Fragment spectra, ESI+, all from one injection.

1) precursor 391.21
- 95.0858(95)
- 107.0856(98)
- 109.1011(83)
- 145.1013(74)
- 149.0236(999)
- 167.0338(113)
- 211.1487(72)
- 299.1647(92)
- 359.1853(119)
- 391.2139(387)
By mass alone: 109.1011 C8H13+, 107.0856 C8H11+, 95.0858 C7H11+. tR 10.1 min.

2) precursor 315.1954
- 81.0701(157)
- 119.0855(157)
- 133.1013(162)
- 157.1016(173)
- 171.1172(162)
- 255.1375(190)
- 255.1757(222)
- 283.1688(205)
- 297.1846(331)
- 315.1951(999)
By mass alone: 171.1172 C13H15+, 133.1013 C10H13+, 119.0855 C9H11+, 81.0701 C6H9+. tR 10.1 min.

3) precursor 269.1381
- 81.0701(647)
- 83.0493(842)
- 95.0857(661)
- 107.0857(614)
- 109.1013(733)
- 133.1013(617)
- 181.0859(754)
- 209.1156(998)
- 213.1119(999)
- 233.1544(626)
By mass alone: 133.1013 C10H13+, 109.1013 C8H13+, 107.0857 C8H11+, 95.0857 C7H11+, 83.0493 C5H7O+, 81.0701 C6H9+. tR 10.1 min.

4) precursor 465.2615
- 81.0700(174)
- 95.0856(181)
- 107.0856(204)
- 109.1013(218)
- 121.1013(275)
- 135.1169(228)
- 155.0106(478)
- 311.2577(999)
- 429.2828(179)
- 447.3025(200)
By mass alone: 135.1169 C10H15+, 121.1013 C9H13+, 109.1013 C8H13+, 107.0856 C8H11+, 95.0856 C7H11+, 81.0700 C6H9+. tR 10.1 min.

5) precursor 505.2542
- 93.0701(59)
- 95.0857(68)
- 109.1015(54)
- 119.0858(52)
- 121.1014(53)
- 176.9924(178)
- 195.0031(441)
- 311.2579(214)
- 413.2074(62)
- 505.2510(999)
By mass alone: 121.1014 C9H13+, 119.0858 C9H11+, 109.1015 C8H13+, 95.0857 C7H11+, 93.0701 C7H9+. tR 10.1 min.

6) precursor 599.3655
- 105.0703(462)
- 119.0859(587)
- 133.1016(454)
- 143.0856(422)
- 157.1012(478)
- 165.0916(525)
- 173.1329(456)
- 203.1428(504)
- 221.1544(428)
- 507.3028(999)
By mass alone: 173.1329 C13H17+, 165.0916 C10H13O2+, 143.0856 C11H11+, 133.1016 C10H13+, 119.0859 C9H11+, 105.0703 C8H9+. tR 10.1 min.

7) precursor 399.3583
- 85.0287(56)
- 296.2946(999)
By mass alone: 85.0287 C4H5O2+. tR 10.2 min.

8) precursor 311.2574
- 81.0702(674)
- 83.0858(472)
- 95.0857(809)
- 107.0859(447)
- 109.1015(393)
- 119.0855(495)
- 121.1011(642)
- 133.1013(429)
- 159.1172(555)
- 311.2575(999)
By mass alone: 121.1011 C9H13+, 109.1015 C8H13+, 107.0859 C8H11+, 95.0857 C7H11+, 83.0858 C6H11+, 81.0702 C6H9+. tR 10.2 min.

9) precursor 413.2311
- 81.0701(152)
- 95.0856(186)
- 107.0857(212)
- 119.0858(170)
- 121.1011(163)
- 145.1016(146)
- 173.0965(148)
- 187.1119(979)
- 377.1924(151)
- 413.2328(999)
By mass alone: 121.1011 C9H13+, 119.0858 C9H11+, 107.0857 C8H11+, 95.0856 C7H11+, 81.0701 C6H9+. tR 10.2 min.

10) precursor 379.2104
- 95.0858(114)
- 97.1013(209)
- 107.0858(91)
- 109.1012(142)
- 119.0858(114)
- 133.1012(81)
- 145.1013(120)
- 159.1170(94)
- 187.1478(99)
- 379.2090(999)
By mass alone: 159.1170 C12H15+, 133.1012 C10H13+, 119.0858 C9H11+, 109.1012 C8H13+, 107.0858 C8H11+, 97.1013 C7H13+, 95.0858 C7H11+. tR 10.2 min.

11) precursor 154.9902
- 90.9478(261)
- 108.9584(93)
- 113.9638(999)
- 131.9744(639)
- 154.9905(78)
Likely iron adduct ion: FeC4H7N2O+. tR 10.2 min.

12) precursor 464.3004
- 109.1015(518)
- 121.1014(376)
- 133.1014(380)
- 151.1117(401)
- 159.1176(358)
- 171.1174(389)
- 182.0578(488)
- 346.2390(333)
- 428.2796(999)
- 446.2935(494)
By mass alone: 171.1174 C13H15+, 159.1176 C12H15+, 151.1117 C10H15O+, 133.1014 C10H13+, 121.1014 C9H13+, 109.1015 C8H13+. tR 10.3 min.

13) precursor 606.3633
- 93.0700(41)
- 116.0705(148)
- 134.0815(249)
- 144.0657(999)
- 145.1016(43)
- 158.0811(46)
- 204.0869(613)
By mass alone: 144.0657 C6H10NO3+, 134.0815 C5H12NO3+, 116.0705 C5H10NO2+. tR 10.3 min.

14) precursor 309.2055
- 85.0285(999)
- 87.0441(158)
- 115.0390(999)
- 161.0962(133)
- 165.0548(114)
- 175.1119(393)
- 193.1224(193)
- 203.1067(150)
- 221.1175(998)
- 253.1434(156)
By mass alone: 115.0390 C5H7O3+, 87.0441 C4H7O2+, 85.0285 C4H5O2+. tR 10.3 min.

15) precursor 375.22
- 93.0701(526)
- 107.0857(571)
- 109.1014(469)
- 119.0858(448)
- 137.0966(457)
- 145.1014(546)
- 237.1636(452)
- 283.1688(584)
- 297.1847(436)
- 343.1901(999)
By mass alone: 137.0966 C9H13O+, 119.0858 C9H11+, 109.1014 C8H13+, 107.0857 C8H11+, 93.0701 C7H9+. tR 10.3 min.

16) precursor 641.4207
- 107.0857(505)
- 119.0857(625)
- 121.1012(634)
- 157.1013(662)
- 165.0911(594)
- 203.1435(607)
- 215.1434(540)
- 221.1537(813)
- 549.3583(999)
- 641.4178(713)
By mass alone: 121.1012 C9H13+, 119.0857 C9H11+, 107.0857 C8H11+. tR 10.3 min.

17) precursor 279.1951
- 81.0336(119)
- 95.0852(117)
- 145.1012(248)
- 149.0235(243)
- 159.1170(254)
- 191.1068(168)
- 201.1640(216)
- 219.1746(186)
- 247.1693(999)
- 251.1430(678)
By mass alone: 159.1170 C12H15+, 95.0852 C7H11+, 81.0336 C5H5O+. tR 10.4 min.

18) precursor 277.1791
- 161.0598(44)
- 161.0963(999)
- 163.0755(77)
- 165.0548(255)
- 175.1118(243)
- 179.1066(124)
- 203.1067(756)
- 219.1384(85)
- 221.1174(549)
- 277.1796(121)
Unassigned. tR 10.4 min.

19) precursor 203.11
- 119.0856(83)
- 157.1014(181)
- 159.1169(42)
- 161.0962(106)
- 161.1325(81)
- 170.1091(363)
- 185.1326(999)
No annotation. tR 10.4 min.

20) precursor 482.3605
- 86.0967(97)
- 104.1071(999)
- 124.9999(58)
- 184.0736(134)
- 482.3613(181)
By mass alone: 104.1071 C5H14NO+, 86.0967 C5H12N+. Often a marker: 104.1071 (choline); isomers are possible. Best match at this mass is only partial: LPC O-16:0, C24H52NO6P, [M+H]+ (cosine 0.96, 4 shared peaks). tR 10.4 min.

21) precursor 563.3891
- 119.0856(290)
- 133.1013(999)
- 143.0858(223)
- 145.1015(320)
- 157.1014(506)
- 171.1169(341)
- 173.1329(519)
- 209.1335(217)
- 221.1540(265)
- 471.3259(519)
By mass alone: 173.1329 C13H17+, 171.1169 C13H15+, 143.0858 C11H11+, 133.1013 C10H13+, 119.0856 C9H11+. tR 10.4 min.

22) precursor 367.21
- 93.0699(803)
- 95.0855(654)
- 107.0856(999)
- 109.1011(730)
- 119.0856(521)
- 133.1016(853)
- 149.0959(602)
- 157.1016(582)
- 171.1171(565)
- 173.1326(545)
By mass alone: 173.1326 C13H17+, 171.1171 C13H15+, 149.0959 C10H13O+, 133.1016 C10H13+, 119.0856 C9H11+, 109.1011 C8H13+, 107.0856 C8H11+, 95.0855 C7H11+, 93.0699 C7H9+. tR 10.4 min.

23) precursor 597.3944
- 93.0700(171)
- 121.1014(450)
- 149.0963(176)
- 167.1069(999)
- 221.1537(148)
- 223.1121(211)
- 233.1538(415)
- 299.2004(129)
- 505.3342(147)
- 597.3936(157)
By mass alone: 149.0963 C10H13O+, 121.1014 C9H13+, 93.0700 C7H9+. tR 10.4 min.

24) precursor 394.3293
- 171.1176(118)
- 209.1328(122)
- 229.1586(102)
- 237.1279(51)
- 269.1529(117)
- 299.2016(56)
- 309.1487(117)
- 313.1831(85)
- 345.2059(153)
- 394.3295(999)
By mass alone: 171.1176 C13H15+. tR 10.5 min.

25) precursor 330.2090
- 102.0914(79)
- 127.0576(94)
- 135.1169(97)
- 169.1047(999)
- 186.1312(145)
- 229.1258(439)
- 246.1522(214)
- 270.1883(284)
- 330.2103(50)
By mass alone: 135.1169 C10H15+, 102.0914 C5H12NO+. tR 10.5 min.

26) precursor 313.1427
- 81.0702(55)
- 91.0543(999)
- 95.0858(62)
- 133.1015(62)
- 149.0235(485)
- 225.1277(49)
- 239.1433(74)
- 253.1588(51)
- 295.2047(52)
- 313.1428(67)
By mass alone: 133.1015 C10H13+, 95.0858 C7H11+, 91.0543 C7H7+, 81.0702 C6H9+. Often a marker: 91.0543 (benzyl or tropylium); isomers are possible. tR 10.5 min.

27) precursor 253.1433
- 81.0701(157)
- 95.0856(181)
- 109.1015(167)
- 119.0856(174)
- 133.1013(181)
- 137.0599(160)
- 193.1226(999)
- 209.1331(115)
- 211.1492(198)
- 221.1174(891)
By mass alone: 133.1013 C10H13+, 119.0856 C9H11+, 109.1015 C8H13+, 95.0856 C7H11+, 81.0701 C6H9+. tR 10.6 min.

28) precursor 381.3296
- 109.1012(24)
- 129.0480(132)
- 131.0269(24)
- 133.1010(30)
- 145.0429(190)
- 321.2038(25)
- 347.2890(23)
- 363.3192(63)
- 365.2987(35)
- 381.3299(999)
By mass alone: 133.1010 C10H13+, 109.1012 C8H13+. tR 10.6 min.

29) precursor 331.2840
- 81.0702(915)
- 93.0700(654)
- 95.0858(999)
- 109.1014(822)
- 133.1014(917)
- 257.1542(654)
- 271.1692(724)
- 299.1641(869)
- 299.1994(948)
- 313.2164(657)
By mass alone: 109.1014 C8H13+, 95.0858 C7H11+, 93.0700 C7H9+, 81.0702 C6H9+. tR 10.6 min.

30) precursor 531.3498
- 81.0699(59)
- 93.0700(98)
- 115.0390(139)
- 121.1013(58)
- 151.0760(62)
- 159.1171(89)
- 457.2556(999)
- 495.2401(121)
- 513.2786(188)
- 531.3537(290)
By mass alone: 159.1171 C12H15+, 151.0760 C9H11O2+, 121.1013 C9H13+, 115.0390 C5H7O3+, 93.0700 C7H9+, 81.0699 C6H9+. tR 10.6 min.

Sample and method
Source given for the study: environmental samples
Acquired on: Q Exactive
Preparation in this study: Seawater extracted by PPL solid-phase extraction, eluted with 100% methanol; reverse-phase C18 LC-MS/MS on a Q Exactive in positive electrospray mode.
Latitude and longitude as deposited: 34.85 N, 121.47 W
Extract: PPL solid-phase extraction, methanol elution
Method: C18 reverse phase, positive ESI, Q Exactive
Material: seawater dissolved organic matter
Dataset: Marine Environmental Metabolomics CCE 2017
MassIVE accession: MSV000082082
